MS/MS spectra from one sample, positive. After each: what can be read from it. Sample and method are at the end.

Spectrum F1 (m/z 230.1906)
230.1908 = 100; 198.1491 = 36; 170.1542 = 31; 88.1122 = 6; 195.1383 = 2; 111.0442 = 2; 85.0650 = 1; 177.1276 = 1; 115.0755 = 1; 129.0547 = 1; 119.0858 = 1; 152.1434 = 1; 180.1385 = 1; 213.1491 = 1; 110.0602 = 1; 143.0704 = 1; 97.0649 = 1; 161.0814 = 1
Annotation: No confident match or formula. Observed at 7.1 min.

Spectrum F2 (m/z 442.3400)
99.0442 = 100 = C5H7O2+; 117.0912 = 79 = C6H13O2+; 89.0599 = 42 = C4H9O2+; 175.1332 = 32 = C9H19O3+; 133.0861 = 28 = C6H13O3+; 233.1750 = 14 = C12H25O4+; 115.0756 = 13 = C6H11O2+; 99.0806 = 12 = C6H11O+; 87.0441 = 9 = C4H7O2+; 425.3115 = 7 = C21H45O8+ (NH3 lost); 177.1125 = 7 = C8H17O4+; 81.0700 = 5 = C6H9+; 117.0549 = 5 = C5H9O3+; 101.0963 = 3; 100.0475 = 3; 121.0757 = 2; 94.0520 = 2; 251.1857 = 2
Annotation: [M+NH4]+ of C21H44O8; a weak lead is PPG (7), CC(O)COC(C)COC(C)COC(C)COC(C)COC(C)COC(C)CO or something close to it. Confidence 0.56. Observed at 7.1 min.

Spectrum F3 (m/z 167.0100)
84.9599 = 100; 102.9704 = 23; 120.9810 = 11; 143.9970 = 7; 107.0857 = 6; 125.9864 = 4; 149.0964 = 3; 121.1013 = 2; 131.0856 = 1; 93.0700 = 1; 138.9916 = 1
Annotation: Probably not a sample metabolite as such: calcium adduct ion, CaC3H8N2O2Na+. Confidence 0.86. Observed at 7.2 min.

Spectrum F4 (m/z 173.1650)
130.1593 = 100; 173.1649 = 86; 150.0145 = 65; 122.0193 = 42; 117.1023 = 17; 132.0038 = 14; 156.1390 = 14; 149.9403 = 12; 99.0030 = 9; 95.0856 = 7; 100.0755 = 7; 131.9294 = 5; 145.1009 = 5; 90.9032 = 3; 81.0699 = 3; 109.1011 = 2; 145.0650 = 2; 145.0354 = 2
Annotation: [M+H]+ of C9H20N2O; best candidate, uncertain: 1,1-dibutylurea, CCCCN(CCCC)C(N)=O. Observed at 7.2 min.

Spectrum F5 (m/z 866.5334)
99.0442 = 100 = C5H7O2+; 89.0600 = 47 = C4H9O2+; 133.0861 = 28 = C6H13O3+; 177.1126 = 12 = C8H17O4+; 117.0550 = 10 = C5H9O3+; 87.0444 = 10 = C4H7O2+; 99.0805 = 5 = C6H11O+; 161.0814 = 3; 81.0703 = 2; 113.0961 = 2; 810.1951 = 2; 143.1069 = 2; 734.3903 = 2; 252.9222 = 2; 331.8123 = 2; 259.9372 = 1; 131.0706 = 1; 336.2173 = 1
Annotation: C39H80NO19+; most likely C39H76O19 as [M+NH4]+. No structure assigned. Confidence 0.83. Observed at 7.2 min.

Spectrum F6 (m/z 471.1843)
471.1821 = 100 = C20H32NaO11+ precursor; 281.0997 = 42 = C12H18NaO6+ (C8H14O5 lost); 299.1101 = 26 = C12H20NaO7+ (C8H12O4 lost); 195.0630 = 26 = C8H12NaO4+; 367.1368 = 19 = C16H24NaO8+ (C4H8O3 lost); 385.1459 = 17; 213.0738 = 15 = C8H14NaO5+; 171.0645 = 7 = C8H11O4+; 89.0597 = 5 = C4H9O2+; 99.0439 = 3 = C5H7O2+; 307.2378 = 3; 281.0711 = 2; 133.0859 = 2 = C6H13O3+; 119.0853 = 2 = C9H11+; 107.0857 = 2 = C8H11+; 109.1012 = 2 = C8H13+; 135.0807 = 2 = C9H11O+; 149.0234 = 2 = C8H5O3+
Annotation: [M+Na]+ of C20H32O11, probably CC(O)CC(=O)OC(C)CC(=O)OC(C)CC(=O)OC(C)CC(=O)OC(C)CC(=O)O. Confidence 0.77. Observed at 7.2 min.
Chance of each structure for C20H32O11 [M+Na]+: CC(O)CC(=O)OC(C)CC(=O)OC(C)CC(=O)OC(C)CC(=O)OC(C)CC(=O)O (0.77); something else (0.23)

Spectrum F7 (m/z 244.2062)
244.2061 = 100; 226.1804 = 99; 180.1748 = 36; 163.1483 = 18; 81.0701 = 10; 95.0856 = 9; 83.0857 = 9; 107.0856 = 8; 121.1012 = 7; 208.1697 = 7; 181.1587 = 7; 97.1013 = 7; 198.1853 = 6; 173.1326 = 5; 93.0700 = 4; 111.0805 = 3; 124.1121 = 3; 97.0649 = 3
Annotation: By mass alone: 173.1326 C13H17+, 163.1483 C12H19+, 121.1012 C9H13+, 107.0856 C8H11+, 97.1013 C7H13+, 95.0856 C7H11+, 83.0857 C6H11+, 81.0701 C6H9+. Observed at 7.3 min.

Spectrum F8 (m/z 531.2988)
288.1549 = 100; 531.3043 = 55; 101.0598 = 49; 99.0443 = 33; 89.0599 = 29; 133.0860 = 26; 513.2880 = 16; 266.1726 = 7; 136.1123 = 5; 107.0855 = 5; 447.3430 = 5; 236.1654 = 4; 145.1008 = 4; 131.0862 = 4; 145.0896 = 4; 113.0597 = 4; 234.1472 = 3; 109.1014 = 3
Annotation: Mass differences fit H2O to 513.2880. By mass alone: 133.0860 C6H13O3+, 101.0598 C5H9O2+, 99.0443 C5H7O2+, 89.0599 C4H9O2+. Commonly read as 133.0860 (polyethylene glycol unit), 89.0599 (polyethylene glycol unit), though other structures fit. Observed at 7.4 min.

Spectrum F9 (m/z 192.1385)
192.1384 = 100 = C12H18NO+ precursor; 119.0493 = 77 = C8H7O+ (C4H11N lost); 100.0758 = 16 = C5H10NO+ (C7H8 lost); 91.0543 = 3 = C7H7+ (C5H11NO lost); 109.0649 = 1
Annotation: [M+H]+ of C12H17NO; best candidate, uncertain: DEET, CCN(CC)C(=O)c1cccc(C)c1. Likely class: Benzene and substituted derivatives. Confidence 0.53. Observed at 7.4 min.
Chance of each structure for C12H17NO [M+H]+: DEET, CCN(CC)C(=O)c1cccc(C)c1 (0.53); something else (0.47)

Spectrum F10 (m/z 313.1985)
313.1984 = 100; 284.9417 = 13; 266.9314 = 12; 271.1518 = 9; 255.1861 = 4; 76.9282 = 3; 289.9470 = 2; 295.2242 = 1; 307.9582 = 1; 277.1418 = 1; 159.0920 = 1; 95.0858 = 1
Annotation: Composition C15H30NaO5+; not identified further. Another ion of the same compound would help confirm this. Observed at 7.4 min.

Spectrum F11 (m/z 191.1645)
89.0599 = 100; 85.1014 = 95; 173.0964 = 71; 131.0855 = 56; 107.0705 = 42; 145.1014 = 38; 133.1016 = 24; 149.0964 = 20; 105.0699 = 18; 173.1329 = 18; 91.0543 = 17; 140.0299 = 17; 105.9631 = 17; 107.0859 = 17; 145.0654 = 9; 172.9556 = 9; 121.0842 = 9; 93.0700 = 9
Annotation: C10H23O3+; most likely C10H22O3 as [M+H]+. No structure assigned. Observed at 7.5 min.

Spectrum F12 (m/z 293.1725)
293.1726 = 100 = C15H26NaO4+ precursor; 275.1643 = 9; 275.1278 = 5; 275.2547 = 4; 123.0808 = 3 = C8H11O+ (C7H15NaO3 lost); 229.1232 = 3; 173.0969 = 3 = C12H13O+ (C3H13NaO3 lost); 133.1014 = 3 = C10H13+ (C5H13NaO4 lost); 247.1325 = 3; 215.1075 = 3; 105.0703 = 3 = C8H9+ (C7H17NaO4 lost); 107.0855 = 3 = C8H11+ (C7H15NaO4 lost); 159.1168 = 3 = C12H15+ (C3H11NaO4 lost); 187.1125 = 3 = C13H15O+ (C2H11NaO3 lost); 173.1328 = 3 = C13H17+ (C2H9NaO4 lost); 81.0701 = 3 = C6H9+; 169.1026 = 2; 93.0699 = 2 = C7H9+
Annotation: Ion formula probably C15H26NaO4+. This spectrum alone may not be enough to confirm it. Confidence 0.60. Observed at 7.5 min.

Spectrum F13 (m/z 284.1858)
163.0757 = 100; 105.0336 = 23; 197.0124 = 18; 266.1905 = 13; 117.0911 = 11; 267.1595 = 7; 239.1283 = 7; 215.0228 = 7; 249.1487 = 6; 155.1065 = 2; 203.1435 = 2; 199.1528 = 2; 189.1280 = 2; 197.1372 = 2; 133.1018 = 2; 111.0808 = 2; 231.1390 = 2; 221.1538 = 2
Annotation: C15H26NO4+; most likely C15H22O4 as [M+NH4]+. No structure assigned. Observed at 7.5 min.

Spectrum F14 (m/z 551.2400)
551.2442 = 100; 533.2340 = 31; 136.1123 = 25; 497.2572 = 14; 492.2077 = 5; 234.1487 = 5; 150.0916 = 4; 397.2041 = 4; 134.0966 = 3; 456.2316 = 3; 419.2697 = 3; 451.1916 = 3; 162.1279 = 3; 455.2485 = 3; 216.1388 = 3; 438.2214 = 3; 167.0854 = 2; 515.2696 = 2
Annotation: By mass alone: 162.1279 C11H16N+, 150.0916 C9H12NO+, 136.1123 C9H14N+, 134.0966 C9H12N+. Observed at 7.5 min.

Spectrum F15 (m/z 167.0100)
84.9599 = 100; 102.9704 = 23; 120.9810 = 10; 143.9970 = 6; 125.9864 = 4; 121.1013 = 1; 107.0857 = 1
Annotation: Probably not a sample metabolite as such: calcium adduct ion, CaC3H8N2O2Na+. Confidence 0.86. Observed at 7.6 min.

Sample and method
Source given for the study: environmental samples
Instrument: Q Exactive
Setting: coral reef, Moorea
Extract: solid-phase extraction (PPL)
Material: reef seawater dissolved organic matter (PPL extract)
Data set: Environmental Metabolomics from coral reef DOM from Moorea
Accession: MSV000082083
